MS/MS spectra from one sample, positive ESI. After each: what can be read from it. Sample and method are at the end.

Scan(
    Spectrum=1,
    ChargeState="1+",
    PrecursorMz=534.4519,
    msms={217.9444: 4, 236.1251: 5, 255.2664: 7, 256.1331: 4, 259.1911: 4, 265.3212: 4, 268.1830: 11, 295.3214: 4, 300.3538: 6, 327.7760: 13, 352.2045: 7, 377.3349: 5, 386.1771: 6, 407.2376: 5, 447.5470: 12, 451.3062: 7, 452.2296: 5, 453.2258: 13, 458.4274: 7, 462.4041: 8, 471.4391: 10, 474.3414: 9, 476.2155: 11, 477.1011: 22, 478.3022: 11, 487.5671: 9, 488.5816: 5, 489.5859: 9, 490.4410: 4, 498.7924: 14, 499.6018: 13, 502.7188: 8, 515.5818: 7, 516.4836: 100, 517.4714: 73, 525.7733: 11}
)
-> Best ion formula, uncertain: C33H60NO4+. Much of the strong signal is not assigned to this ion. Elutes at 2730 s.

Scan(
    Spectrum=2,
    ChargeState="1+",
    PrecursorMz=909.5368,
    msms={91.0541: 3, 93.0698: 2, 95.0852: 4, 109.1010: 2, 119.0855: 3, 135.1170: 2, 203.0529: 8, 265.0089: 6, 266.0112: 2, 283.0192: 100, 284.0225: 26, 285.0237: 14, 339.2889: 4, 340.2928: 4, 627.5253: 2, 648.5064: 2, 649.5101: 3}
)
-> A weak lead: PI 38:5, C47H81O13P, [M+Na]+. What was isolated is the M+2 isotope of that ion. Confidence 0.62. Elutes at 2736 s.

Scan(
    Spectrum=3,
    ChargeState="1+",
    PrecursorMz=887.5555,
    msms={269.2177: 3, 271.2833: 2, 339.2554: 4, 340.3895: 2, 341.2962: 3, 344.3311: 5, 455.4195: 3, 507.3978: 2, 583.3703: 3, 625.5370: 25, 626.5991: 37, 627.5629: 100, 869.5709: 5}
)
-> Probably PI 38:5, C47H81O13P, as [M+H]+. What was isolated is the M+2 isotope of that ion. Confidence 0.73. Elutes at 2739 s.

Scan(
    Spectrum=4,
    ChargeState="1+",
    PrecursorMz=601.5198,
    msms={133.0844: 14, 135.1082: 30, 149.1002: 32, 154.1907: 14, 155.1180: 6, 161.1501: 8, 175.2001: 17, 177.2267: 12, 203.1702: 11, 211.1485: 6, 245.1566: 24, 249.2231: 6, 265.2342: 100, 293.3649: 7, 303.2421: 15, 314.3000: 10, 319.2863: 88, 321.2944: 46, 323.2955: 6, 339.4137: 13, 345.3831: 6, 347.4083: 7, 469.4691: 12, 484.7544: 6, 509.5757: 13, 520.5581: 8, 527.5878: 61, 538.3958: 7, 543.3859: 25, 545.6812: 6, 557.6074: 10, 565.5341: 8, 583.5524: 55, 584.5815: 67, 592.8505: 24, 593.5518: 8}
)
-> Best ion formula, uncertain: C39H69O4+. Much of the strong signal is not assigned to this ion. Elutes at 2745 s.

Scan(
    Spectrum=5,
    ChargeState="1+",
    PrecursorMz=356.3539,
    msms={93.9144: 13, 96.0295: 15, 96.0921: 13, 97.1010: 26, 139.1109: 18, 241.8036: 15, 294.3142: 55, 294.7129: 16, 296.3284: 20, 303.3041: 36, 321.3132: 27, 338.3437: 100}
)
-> Best ion formula, uncertain: C22H46NO2+. A better scan would help confirm this. Elutes at 2752 s.

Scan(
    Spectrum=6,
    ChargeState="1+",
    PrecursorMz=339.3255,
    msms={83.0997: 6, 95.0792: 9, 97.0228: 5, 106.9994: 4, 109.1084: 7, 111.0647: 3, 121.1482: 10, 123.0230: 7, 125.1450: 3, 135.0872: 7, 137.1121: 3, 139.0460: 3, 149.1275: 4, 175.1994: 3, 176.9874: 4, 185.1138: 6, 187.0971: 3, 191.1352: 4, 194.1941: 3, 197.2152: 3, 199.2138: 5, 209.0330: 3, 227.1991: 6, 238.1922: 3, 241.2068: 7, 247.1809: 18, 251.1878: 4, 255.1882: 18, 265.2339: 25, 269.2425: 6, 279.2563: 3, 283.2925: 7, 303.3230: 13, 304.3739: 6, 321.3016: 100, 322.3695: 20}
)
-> Composition C22H43O2+; not identified further. A better scan would help confirm this. Much of the strong signal is not assigned to this ion. Elutes at 2761 s.

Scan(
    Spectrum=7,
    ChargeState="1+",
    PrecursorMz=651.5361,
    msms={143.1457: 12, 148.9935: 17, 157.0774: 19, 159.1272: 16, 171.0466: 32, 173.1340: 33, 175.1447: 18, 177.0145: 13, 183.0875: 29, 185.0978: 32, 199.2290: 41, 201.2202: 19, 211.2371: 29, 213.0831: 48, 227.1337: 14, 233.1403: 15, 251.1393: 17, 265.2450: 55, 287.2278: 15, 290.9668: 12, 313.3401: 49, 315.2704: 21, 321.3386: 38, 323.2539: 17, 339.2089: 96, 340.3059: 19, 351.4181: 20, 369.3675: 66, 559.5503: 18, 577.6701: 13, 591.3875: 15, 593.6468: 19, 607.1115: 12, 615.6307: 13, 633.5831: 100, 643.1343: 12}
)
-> Composition C43H71O4+; not identified further. A better scan would help confirm this. Much of the strong signal is not assigned to this ion. Elutes at 2766 s.

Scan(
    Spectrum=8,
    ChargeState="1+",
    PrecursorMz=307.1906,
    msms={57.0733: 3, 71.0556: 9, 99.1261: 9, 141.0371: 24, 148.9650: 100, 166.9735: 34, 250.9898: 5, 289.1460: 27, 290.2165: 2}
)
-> Composition C18H27O4+; not identified further. A better scan would help confirm this. Much of the strong signal is not assigned to this ion. Elutes at 2769 s.

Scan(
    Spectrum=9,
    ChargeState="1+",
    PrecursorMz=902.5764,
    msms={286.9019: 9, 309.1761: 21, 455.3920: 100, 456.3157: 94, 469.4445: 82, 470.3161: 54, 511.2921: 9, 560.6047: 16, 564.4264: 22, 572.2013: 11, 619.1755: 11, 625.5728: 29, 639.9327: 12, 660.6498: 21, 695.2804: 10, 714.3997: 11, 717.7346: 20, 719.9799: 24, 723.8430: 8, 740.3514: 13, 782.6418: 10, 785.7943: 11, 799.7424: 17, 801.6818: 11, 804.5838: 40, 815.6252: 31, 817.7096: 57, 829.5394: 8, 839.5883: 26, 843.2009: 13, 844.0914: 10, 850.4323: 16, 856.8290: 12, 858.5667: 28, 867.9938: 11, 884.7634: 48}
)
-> Composition C47H85NO13P+; not identified further. This ion alone may not settle the call. Elutes at 2778 s.

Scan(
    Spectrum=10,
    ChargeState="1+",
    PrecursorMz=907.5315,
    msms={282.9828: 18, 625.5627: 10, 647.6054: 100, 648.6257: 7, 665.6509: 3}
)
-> Composition C47H81NaO13P+; not identified further. A better scan would help confirm this. Elutes at 2779 s.

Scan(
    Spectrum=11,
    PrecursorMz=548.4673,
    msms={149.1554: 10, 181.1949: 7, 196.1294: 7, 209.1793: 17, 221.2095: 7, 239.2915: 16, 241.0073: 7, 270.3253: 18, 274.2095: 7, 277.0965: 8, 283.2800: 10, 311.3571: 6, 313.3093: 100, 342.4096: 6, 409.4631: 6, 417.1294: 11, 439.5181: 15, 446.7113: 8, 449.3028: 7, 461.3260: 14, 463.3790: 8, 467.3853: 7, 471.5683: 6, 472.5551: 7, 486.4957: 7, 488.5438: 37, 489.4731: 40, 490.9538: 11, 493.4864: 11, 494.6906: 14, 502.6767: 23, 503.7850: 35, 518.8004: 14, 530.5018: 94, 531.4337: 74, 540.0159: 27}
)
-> Best ion formula, uncertain: C34H62NO4+. Much of the strong signal is not assigned to this ion. Elutes at 2781 s.

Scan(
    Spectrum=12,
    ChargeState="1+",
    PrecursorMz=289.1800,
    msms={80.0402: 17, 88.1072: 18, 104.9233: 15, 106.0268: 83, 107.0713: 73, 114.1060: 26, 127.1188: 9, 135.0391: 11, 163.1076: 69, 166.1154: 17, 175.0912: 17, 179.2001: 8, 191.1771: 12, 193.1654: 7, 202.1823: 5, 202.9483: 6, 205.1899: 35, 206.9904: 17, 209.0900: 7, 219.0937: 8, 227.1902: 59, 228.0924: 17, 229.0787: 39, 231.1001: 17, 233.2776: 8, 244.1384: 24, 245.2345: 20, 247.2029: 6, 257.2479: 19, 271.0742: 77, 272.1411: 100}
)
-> Best ion formula, uncertain: C18H25O3+. Much of the strong signal is not assigned to this ion. Elutes at 2791 s.

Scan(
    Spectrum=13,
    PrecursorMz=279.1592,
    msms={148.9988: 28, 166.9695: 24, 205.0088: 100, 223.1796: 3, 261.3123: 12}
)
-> Composition C16H23O4+; not identified further. A better scan would help confirm this. Much of the strong signal is not assigned to this ion. Elutes at 2797 s.

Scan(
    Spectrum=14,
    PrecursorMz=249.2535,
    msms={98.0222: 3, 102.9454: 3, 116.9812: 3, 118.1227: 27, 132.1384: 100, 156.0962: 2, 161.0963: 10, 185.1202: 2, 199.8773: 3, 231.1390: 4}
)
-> Fragments with one fitting formula: 132.1384 C7H18NO+, 118.1227 C6H16NO+. Elutes at 2810 s.

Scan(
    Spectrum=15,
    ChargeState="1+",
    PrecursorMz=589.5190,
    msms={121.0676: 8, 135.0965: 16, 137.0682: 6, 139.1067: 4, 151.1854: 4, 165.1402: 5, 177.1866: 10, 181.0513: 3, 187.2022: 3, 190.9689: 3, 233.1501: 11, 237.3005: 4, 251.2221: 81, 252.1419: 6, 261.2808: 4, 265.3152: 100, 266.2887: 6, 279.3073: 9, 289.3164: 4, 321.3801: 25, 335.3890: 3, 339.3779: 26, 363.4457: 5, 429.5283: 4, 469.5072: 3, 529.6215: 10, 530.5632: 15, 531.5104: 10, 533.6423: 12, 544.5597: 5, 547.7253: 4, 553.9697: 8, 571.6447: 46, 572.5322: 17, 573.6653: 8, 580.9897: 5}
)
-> Composition C38H69O4+; not identified further. A better scan would help confirm this. Much of the strong signal is not assigned to this ion. Elutes at 2830 s.

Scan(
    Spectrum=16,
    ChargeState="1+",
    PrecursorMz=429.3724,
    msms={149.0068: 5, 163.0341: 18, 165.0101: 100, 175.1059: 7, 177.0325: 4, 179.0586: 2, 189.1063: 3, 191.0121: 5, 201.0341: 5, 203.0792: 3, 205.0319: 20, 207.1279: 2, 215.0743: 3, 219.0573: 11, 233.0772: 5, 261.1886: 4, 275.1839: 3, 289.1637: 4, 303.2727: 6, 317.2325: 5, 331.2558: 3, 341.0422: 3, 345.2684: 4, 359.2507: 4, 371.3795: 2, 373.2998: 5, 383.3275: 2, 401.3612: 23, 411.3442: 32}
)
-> Composition C29H49O2+; not identified further. A better scan would help confirm this. Much of the strong signal is not assigned to this ion. Elutes at 2835 s.

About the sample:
Organism: Homo sapiens
Acquired on: LTQ Orbitrap Velos
Treatment: mock infection (no virus)
Time: 24 h
Material: primary lung fibroblasts
Method: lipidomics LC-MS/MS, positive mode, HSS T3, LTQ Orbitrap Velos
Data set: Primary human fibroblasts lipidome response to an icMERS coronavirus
